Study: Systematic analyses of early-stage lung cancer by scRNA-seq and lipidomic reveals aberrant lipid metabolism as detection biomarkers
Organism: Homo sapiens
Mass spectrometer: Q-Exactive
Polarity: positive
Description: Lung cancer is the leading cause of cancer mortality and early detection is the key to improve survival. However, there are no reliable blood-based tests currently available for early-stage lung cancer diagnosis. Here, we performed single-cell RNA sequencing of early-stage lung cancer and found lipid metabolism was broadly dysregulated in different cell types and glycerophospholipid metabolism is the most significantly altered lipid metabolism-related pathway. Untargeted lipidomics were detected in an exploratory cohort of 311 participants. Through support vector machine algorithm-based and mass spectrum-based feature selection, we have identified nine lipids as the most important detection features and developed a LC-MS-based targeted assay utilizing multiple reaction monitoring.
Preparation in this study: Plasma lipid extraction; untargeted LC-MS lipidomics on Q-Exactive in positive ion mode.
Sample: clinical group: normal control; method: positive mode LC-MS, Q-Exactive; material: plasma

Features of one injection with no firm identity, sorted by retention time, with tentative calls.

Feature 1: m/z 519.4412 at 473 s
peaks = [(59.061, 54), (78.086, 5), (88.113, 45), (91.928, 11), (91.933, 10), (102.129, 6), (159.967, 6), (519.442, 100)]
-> Composition C31H60NaO4+; not identified further. This ion alone may not settle the call. Much of the strong signal is not assigned to this ion.

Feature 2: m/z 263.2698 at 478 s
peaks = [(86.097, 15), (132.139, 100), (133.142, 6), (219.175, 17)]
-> Ion formula probably C14H35N2O2+.
Assigned peaks: 132.139: C7H18NO+ | 86.097: C5H12N+

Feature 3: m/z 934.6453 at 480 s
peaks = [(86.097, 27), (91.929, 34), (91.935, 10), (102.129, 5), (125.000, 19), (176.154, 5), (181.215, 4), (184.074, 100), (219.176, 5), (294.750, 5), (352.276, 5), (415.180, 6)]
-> By mass alone: 102.129 C6H16N+, 86.097 C5H12N+.

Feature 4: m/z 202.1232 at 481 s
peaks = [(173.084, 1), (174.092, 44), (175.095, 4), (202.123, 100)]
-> Tentatively 6-ethoxy-2,4-dimethylquinoline, CCOc1ccc2nc(C)cc(C)c2c1 (C13H15NO, [M+H]+).
Chance of each structure for C13H15NO [M+H]+: 6-ethoxy-2,4-dimethylquinoline, CCOc1ccc2nc(C)cc(C)c2c1, p=0.67 | something else, p=0.33
Assigned peaks: 202.123: C13H16NO+ (precursor) | 174.092: C11H12NO+ (C2H4 lost)

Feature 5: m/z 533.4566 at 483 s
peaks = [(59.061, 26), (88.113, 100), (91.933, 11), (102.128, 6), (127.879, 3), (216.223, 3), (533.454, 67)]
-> Composition C32H62NaO4+; not identified further. This ion alone may not settle the call. Much of the strong signal is not assigned to this ion.

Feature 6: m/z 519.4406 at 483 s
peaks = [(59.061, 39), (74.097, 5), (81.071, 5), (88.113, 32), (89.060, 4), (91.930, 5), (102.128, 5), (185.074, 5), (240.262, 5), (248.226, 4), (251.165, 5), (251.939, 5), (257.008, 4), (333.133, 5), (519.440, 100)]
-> Composition C31H60NaO4+; not identified further. This ion alone may not settle the call.

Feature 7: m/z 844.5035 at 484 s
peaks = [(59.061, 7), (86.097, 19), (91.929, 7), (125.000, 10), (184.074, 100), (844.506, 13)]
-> By mass alone: 86.097 C5H12N+, 59.061 C2H7N2+.

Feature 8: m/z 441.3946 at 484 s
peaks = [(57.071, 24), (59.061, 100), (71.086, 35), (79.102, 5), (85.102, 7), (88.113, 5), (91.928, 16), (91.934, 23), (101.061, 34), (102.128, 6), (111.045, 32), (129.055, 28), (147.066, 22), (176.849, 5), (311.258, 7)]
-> Likely formula C27H52O4 ([M+H]+, ion C27H53O4+).
Chance of each structure for C27H52O4 [M+H]+: CCCCCCCCCCCCCOC(=O)CCCCC(=O)OCCCCCCCC (in silico), p=0.14 | something else, p=0.86
Assigned peaks: 311.258: C19H35O3+ | 147.066: C6H11O4+ | 129.055: C6H9O3+ | 111.045: C6H7O2+ | 101.061: C5H9O2+ | 85.102: C6H13+ | 71.086: C5H11+ | 57.071: C4H9+

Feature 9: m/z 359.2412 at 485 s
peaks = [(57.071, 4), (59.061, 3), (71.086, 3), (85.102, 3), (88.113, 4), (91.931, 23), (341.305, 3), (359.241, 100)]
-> Composition C17H36NaO6+; not identified further. This ion alone may not settle the call.

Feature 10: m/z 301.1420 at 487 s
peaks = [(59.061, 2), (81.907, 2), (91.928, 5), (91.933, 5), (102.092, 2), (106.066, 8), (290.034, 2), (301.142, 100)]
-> By mass alone: 106.066 C7H8N+, 59.061 C2H7N2+.

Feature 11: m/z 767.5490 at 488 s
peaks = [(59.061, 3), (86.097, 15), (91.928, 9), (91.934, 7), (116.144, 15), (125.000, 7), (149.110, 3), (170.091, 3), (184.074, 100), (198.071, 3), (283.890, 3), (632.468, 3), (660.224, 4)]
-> By mass alone: 116.144 C7H18N+, 86.097 C5H12N+.

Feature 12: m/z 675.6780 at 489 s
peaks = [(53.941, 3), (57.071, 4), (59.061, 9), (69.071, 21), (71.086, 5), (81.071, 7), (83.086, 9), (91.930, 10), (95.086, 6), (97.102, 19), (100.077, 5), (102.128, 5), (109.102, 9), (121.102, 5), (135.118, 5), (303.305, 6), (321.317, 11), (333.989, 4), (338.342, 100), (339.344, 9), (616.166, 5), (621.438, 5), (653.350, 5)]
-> Composition C44H87N2O2+; not identified further. This scan alone may not settle the call.
Assigned peaks: 338.342: C22H44NO+ | 321.317: C22H41O+ | 135.118: C10H15+ | 121.102: C9H13+ | 109.102: C8H13+ | 102.128: C6H16N+ | 100.077: C5H10NO+ | 97.102: C7H13+ | 95.086: C7H11+ | 83.086: C6H11+ | 81.071: C6H9+ | 71.086: C5H11+ | 69.071: C5H9+ | 59.061: C2H7N2+ | 57.071: C4H9+

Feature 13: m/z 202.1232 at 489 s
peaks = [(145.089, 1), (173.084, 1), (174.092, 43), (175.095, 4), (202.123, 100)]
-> Tentatively 6-ethoxy-2,4-dimethylquinoline, CCOc1ccc2nc(C)cc(C)c2c1 (C13H15NO, [M+H]+).
Chance of each structure for C13H15NO [M+H]+: 6-ethoxy-2,4-dimethylquinoline, CCOc1ccc2nc(C)cc(C)c2c1, p=0.66 | something else, p=0.34
Assigned peaks: 202.123: C13H16NO+ (precursor) | 174.092: C11H12NO+ (C2H4 lost)

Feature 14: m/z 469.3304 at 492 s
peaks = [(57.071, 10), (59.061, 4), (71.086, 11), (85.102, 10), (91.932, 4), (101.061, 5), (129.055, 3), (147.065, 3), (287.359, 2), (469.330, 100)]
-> Ion formula probably C28H46NaO4+. This ion alone may not settle the call.
Assigned peaks: 469.330: C28H46NaO4+ (precursor) | 129.055: C6H9O3+ | 101.061: C5H9O2+ | 85.102: C6H13+ | 71.086: C5H11+ | 57.071: C4H9+

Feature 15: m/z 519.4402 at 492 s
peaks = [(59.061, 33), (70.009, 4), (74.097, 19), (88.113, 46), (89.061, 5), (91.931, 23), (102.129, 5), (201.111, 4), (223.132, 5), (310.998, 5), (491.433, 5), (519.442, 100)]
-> Composition C31H60NaO4+; not identified further. This ion alone may not settle the call. Much of the strong signal is not assigned to this ion.

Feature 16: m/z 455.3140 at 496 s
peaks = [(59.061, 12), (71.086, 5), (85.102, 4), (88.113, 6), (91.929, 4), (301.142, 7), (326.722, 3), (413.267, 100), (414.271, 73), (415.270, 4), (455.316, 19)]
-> Ion formula probably C27H44NaO4+.
Chance of each structure for C27H44O4 [M+Na]+: 1-O-hexadecyl 2-O-propan-2-yl benzene-1,2-dicarboxylate, CCCCCCCCCCCCCCCCOC(=O)c1ccccc1C(=O)OC(C)C, p=0.29 | something else, p=0.71
Assigned peaks: 455.316: C27H44NaO4+ (precursor) | 413.267: C24H38NaO4+ (C3H6 lost) | 301.142: C16H22NaO4+ | 71.086: C5H11+

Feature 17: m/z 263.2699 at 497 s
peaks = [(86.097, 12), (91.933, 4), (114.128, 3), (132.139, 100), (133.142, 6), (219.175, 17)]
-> Ion formula probably C14H35N2O2+.
Assigned peaks: 132.139: C7H18NO+ | 86.097: C5H12N+

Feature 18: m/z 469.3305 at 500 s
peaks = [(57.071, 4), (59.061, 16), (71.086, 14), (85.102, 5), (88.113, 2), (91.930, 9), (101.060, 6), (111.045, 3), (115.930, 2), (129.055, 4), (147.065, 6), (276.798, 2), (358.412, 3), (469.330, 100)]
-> Ion formula probably C28H46NaO4+. This ion alone may not settle the call.
Assigned peaks: 469.330: C28H46NaO4+ (precursor) | 147.065: C6H11O4+ | 129.055: C6H9O3+ | 111.045: C6H7O2+ | 101.060: C5H9O2+ | 85.102: C6H13+ | 71.086: C5H11+ | 57.071: C4H9+

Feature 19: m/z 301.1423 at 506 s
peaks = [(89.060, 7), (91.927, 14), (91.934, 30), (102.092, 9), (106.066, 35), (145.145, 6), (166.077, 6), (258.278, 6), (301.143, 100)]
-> By mass alone: 145.145 C6H17N4+, 106.066 C7H8N+, 89.060 C4H9O2+.
